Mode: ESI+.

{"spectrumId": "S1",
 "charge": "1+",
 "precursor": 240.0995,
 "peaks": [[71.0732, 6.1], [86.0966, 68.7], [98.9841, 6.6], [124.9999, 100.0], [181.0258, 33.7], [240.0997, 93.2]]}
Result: Assigned ions: 181.0258 C5H10O5P+, 124.9999 C2H6O4P+, 86.0966 C5H12N+. Tentatively C[N+](C)(C)CCOP(=O)(O)OCCC=O or a related isomer (C8H19NO5P, [M]+). Class: Organic phosphoric acids and derivatives. Observed at 6.1 min.
Candidates, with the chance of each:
  Glycero-3-phosphocholine, C[N+](C)(C)CCOP(=O)([O-])OCC(O)CO as [M+H-H2O]+: 0.30
  C[N+](C)(C)CCOP(=O)(O)OCCC=O as [M]+: 0.21
  C[N+](C)(C)CCOP(=O)([O-])OCC1CO1 as [M+H]+: 0.06
  2-oxopropyl 2-(trimethylazaniumyl)ethyl phosphate, CC(=O)COP(=O)([O-])OCC[N+](C)(C)C as [M]+: 0.06
  something else: 0.37

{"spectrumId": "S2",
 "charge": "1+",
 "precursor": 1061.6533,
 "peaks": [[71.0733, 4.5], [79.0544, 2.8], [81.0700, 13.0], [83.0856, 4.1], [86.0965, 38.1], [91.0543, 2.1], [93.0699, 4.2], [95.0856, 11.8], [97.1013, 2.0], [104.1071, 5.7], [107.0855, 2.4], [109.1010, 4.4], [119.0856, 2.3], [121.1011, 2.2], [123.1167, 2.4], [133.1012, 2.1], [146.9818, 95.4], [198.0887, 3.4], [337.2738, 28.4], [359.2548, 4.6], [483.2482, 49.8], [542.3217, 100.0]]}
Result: Assigned ions: 146.9818 C2H5NaO4P+, 95.0856 C7H11+, 86.0965 C5H12N+, 81.0700 C6H9+. Ion formula C52H100N2NaO14P2+; adduct and structure open. Class: Glycerophospholipids. Observed at 6.1 min.

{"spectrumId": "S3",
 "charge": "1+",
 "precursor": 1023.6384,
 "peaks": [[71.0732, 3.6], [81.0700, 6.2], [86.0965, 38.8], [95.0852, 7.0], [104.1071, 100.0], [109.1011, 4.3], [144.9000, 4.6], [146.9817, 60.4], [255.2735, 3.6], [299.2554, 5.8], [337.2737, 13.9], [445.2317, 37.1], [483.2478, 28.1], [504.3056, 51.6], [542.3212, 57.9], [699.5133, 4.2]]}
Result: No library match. No confident formula. Small ions: 104.1071 C5H14NO+, 95.0852 C7H11+, 86.0965 C5H12N+, 81.0700 C6H9+. Observed at 6.1 min.

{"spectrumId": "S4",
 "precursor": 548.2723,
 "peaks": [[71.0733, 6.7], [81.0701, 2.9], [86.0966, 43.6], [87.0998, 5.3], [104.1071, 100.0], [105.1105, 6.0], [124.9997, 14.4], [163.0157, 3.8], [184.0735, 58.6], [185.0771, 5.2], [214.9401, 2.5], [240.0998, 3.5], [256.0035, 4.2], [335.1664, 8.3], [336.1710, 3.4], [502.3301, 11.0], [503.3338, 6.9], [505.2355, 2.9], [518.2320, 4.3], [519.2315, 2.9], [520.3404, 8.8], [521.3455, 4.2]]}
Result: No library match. No confident formula. Small ions: 104.1071 C5H14NO+, 86.0966 C5H12N+. Observed at 6.3 min.

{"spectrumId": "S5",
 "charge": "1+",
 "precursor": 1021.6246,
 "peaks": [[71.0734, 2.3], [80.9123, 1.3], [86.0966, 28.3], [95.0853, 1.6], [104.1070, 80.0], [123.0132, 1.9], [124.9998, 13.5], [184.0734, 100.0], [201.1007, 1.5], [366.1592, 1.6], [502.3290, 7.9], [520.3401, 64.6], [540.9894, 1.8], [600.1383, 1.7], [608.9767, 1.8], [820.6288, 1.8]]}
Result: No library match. No confident formula. Small ions: 104.1070 C5H14NO+, 86.0966 C5H12N+. Observed at 6.3 min.

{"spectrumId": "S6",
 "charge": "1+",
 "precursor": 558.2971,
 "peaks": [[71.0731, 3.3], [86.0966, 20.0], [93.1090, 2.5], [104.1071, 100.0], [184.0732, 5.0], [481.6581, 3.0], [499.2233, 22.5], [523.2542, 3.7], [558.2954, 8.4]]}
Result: Main product ions: 499.2233 C23H41KO7P+, 104.1071 C5H14NO+, 86.0966 C5H12N+. Tentatively the lipid LPC 18:2 (C26H50NO7P, [M+K]+). Observed at 6.3 min.

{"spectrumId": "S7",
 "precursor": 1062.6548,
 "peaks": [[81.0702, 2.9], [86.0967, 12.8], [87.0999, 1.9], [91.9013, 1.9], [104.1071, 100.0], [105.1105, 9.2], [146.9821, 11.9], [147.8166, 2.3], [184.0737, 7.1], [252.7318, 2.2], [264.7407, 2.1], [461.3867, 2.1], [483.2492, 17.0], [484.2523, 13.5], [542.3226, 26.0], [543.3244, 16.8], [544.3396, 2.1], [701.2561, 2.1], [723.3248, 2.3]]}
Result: Tentative composition C52H100N2NaO14P2+. The selected precursor is its M+1 isotope peak. Observed at 6.3 min.

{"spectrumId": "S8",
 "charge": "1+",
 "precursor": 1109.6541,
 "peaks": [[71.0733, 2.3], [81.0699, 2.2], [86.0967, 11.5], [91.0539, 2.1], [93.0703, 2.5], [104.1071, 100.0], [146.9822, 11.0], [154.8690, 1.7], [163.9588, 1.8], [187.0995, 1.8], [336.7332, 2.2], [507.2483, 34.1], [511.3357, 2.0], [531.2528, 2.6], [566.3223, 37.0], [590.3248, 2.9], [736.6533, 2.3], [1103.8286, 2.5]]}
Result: Peaks explained: 104.1071 C5H14NO+, 86.0967 C5H12N+. Tentative composition C56H100N2NaO14P2+. Class: Glycerophospholipids. Observed at 6.3 min.

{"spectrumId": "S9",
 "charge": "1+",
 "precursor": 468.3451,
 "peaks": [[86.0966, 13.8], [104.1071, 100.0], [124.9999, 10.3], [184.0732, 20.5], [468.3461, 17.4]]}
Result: Fragment formulas: 184.0732 C5H15NO4P+, 104.1071 C5H14NO+, 86.0966 C5H12N+. Likely the lipid LPC O-15:0 (C23H50NO6P, [M+H]+). Observed at 6.4 min.

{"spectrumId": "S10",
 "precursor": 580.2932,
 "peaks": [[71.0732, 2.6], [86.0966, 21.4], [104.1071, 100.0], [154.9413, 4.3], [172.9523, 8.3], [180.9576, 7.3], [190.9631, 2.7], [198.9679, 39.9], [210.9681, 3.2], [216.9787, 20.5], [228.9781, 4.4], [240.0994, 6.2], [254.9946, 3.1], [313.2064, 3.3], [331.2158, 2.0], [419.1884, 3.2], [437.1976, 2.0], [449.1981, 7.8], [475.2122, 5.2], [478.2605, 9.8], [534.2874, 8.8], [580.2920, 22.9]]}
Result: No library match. No confident formula. Small ions: 104.1071 C5H14NO+, 86.0966 C5H12N+. Observed at 6.5 min.

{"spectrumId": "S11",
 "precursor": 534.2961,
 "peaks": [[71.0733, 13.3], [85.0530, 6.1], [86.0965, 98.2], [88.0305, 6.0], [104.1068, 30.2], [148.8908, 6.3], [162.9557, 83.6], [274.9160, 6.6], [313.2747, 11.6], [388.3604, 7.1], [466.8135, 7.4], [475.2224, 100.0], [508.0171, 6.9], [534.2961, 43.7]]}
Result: Fragment formulas: 475.2224 C21H41KO7P+, 162.9557 C2H5KO4P+, 86.0965 C5H12N+. Ion C24H50KNO7P+, likely [M+K]+ of C24H50NO7P; structure open. Class: Glycerophospholipids. Observed at 6.5 min.

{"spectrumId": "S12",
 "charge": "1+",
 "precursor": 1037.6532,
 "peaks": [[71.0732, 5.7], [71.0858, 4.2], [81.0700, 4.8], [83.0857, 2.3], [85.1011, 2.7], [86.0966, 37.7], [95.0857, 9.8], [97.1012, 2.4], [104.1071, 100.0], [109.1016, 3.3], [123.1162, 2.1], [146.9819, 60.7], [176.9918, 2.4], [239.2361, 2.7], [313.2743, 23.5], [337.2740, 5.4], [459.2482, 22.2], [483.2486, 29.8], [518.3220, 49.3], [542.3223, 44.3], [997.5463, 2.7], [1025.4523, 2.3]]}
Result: Tentatively the lipid LPC 17:1 (C25H50NO7P, [2M+Na]+). This ion alone may not settle the call. Observed at 6.5 min.

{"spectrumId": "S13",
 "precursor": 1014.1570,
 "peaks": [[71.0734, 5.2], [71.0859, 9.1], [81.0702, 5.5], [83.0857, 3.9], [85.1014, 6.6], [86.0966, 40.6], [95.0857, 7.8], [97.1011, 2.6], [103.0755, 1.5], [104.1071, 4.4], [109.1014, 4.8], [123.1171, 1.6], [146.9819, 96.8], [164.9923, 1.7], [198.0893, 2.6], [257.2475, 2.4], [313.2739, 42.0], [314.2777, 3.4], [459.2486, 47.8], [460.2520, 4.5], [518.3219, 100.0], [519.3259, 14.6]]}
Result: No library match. No confident formula. Small ions: 95.0857 C7H11+, 86.0966 C5H12N+, 85.1014 C6H13+, 81.0702 C6H9+, 71.0859 C5H11+. Observed at 6.5 min.

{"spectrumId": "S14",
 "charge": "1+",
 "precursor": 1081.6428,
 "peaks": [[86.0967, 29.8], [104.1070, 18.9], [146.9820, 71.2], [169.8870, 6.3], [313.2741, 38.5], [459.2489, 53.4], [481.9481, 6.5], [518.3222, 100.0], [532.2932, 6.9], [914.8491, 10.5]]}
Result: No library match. No confident formula. Small ions: 104.1070 C5H14NO+, 86.0967 C5H12N+. Observed at 6.5 min.

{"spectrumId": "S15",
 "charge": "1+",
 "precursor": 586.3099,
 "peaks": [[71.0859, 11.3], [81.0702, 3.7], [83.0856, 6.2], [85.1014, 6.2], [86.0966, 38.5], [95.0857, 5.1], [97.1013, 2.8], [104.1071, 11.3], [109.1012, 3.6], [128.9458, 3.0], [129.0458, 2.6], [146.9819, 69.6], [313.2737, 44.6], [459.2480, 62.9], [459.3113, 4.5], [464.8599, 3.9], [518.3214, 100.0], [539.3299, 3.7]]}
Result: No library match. No confident formula. Small ions: 104.1071 C5H14NO+, 95.0857 C7H11+, 86.0966 C5H12N+, 85.1014 C6H13+, 83.0856 C6H11+, 71.0859 C5H11+. Observed at 6.5 min.

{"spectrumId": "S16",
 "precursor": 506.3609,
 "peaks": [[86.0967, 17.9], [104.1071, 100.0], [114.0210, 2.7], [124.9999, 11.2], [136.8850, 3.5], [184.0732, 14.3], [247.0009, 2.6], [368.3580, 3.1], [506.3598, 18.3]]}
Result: Main product ions: 184.0732 C5H15NO4P+, 124.9999 C2H6O4P+, 104.1071 C5H14NO+, 86.0967 C5H12N+. Likely the lipid LPC O-18:2 (C26H52NO6P, [M+H]+). Observed at 6.6 min.

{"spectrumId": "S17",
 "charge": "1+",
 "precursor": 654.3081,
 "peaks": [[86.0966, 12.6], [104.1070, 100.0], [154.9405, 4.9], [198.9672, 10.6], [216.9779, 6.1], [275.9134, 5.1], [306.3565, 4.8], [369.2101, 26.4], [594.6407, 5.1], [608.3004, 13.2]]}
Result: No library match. Candidate ion formulas, none certain: C34H49NNaO8S+ (82% of fragment height). Small ions: 104.1070 C5H14NO+, 86.0966 C5H12N+. Observed at 6.6 min.

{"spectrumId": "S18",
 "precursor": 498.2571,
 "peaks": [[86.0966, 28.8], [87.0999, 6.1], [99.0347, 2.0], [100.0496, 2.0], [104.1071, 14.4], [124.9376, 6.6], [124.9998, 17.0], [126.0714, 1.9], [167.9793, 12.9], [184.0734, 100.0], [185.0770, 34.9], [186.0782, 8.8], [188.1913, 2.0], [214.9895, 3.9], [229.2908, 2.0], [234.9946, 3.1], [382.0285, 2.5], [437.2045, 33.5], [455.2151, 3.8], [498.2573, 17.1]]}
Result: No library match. No confident formula. Small ions: 104.1071 C5H14NO+, 86.0966 C5H12N+. Observed at 6.6 min.

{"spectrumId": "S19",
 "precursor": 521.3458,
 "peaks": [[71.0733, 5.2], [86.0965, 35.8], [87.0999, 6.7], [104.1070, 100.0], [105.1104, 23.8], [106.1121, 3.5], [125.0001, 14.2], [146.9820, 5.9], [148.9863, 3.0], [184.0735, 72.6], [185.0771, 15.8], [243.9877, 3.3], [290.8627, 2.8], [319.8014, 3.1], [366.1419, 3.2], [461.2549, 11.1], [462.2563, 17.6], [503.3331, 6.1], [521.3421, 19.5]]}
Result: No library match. No confident formula. Small ions: 104.1070 C5H14NO+, 86.0965 C5H12N+. Observed at 6.7 min.

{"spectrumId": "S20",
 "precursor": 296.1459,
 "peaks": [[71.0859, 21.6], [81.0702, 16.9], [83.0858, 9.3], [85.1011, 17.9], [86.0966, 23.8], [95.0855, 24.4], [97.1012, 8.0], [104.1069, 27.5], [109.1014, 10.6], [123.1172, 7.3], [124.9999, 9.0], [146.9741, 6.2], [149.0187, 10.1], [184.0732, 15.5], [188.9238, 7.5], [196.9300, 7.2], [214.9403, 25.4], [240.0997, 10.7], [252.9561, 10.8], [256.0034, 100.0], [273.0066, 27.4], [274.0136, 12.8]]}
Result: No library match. No confident formula. Small ions: 109.1014 C8H13+, 104.1069 C5H14NO+, 95.0855 C7H11+, 86.0966 C5H12N+, 85.1011 C6H13+, 83.0858 C6H11+, 81.0702 C6H9+, 71.0859 C5H11+. Observed at 6.7 min.

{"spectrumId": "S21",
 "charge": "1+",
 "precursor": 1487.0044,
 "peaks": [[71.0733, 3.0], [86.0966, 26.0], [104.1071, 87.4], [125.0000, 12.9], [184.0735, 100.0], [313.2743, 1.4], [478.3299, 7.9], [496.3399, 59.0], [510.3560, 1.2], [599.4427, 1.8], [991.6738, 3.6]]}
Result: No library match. No confident formula. Small ions: 104.1071 C5H14NO+, 86.0966 C5H12N+. Observed at 6.7 min.

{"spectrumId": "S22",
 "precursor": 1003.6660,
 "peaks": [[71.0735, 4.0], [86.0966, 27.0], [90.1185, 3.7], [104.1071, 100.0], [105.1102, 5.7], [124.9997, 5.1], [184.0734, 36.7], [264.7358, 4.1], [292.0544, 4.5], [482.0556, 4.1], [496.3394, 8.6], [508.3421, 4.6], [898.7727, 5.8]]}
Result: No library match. No confident formula. Small ions: 104.1071 C5H14NO+, 86.0966 C5H12N+. Observed at 6.7 min.

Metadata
The study covers: Homo sapiens, Solanum lycopersicum
Instrument: Q Exactive
This injection: extract: 70/30 methanol/water, SPE; group: mixture percent fecal 1_fecal 2_tomato_serum: 0_0_0_100; method: C18 chromatography, positive mode, Q Exactive; material: human serum (NIST SRM 1950)
Study: Gradient benchmark dataset for ordination methods (q-Orbitrap data only)
Tags: non-targeted LC-MS/MS, metabolomics, Benchmarking dataset, Gradient benchmarking dataset
Accession: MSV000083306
